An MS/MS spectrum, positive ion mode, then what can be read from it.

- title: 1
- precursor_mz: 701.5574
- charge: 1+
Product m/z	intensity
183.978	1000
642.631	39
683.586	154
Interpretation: Ion formula probably C39H78N2O6P+. This scan alone may not settle the call. Much of the strong signal is not assigned to this ion. RT = 2894 s

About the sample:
Organism: Homo sapiens
MS platform: LTQ Orbitrap Velos
Material: Calu-3 2B4 cells
Method: lipidomics, positive mode
Time: 3 hours
Treatment: MERS-CoV delta16 mutant infection
Data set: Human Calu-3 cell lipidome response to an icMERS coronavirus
